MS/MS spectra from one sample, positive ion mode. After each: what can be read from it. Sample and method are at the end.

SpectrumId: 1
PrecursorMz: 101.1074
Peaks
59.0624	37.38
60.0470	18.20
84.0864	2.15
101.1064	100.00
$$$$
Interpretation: Ion C5H13N2+, likely [M+H]+ of C5H12N2; structure open. RT = 5 s

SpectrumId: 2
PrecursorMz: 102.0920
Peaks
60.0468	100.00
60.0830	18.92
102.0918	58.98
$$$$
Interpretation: Tentative composition C5H12NO+. RT = 5 s

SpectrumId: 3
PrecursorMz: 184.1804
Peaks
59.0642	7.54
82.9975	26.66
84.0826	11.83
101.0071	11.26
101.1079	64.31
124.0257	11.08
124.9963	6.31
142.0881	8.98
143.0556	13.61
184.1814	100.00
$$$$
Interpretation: Tentative composition C10H22N3+. Another ion of the same compound would help confirm this. RT = 6 s

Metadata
Sample origin: Mus musculus
Study design: Untargeted lipidomics compares hepatic lipid profiles of wild type and knockout mice fed a high fat diet for 10 weeks. Each sample pooled liver tissue from three mice of the same group.
Run details: material: liver; method: QTOF positive mode; medium: high fat diet for 10 weeks; genotype: wild type
Study: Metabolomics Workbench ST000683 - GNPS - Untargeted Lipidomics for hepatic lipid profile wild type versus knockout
Tags: Metabolomics Workbench, ST000683, MS analysis
Accession: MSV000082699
